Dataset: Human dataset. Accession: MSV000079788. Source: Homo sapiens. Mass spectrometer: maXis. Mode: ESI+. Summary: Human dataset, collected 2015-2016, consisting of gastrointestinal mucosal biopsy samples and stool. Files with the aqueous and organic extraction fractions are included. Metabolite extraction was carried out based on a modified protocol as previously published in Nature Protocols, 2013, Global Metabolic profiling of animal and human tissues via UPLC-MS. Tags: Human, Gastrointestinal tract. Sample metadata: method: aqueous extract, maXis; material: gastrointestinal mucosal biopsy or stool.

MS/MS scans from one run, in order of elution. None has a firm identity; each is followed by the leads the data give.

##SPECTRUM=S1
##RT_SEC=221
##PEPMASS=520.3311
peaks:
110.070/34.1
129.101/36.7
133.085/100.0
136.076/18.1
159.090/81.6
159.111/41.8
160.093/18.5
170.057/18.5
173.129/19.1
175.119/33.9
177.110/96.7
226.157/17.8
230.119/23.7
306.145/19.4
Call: Composition C22H50NO12+; not identified further. A better scan would help confirm this.

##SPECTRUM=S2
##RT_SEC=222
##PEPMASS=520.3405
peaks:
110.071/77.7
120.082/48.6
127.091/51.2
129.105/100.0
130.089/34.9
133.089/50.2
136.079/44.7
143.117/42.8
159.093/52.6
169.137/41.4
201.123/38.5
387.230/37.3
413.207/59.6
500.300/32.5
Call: Tentative composition C25H50N3O6S+. The call may need more than this one scan.
Fragment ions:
  m/z 110.071 C5H8N3+
  m/z 136.079 C5H14NOS+
  m/z 143.117 C7H15N2O+
  m/z 159.093 C7H15N2S+
  m/z 201.123 C9H17N2O3+

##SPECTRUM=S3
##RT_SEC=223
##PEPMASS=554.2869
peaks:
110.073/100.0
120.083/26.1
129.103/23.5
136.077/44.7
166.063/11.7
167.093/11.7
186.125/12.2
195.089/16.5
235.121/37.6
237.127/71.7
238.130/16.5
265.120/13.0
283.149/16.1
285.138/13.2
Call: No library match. Formula: undetermined.

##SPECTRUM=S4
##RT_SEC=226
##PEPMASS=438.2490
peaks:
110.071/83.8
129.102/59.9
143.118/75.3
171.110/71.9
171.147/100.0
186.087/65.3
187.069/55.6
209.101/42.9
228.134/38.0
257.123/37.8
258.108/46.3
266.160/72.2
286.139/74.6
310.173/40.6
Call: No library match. Formula: undetermined.

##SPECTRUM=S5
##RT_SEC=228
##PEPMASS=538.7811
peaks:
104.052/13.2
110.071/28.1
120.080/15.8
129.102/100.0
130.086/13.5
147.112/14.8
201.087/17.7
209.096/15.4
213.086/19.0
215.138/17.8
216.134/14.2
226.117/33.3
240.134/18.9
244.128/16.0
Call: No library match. Formula: undetermined.

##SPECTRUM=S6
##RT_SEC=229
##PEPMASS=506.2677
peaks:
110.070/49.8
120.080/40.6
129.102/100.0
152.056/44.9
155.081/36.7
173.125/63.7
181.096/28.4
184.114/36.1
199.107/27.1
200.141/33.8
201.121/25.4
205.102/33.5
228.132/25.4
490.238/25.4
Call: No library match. Formula: undetermined.

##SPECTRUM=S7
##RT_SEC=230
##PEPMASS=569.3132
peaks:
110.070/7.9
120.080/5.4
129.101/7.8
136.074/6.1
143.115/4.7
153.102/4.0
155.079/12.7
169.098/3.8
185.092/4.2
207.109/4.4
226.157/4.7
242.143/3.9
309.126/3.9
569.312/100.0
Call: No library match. Formula: undetermined.

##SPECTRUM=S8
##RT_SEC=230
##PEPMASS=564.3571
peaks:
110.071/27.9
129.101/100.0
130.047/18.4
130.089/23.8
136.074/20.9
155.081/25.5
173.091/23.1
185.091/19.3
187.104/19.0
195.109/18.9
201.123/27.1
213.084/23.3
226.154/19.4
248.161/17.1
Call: Composition C24H54NO13+; not identified further. A better scan would help confirm this. Much of the strong signal is not assigned to this ion.
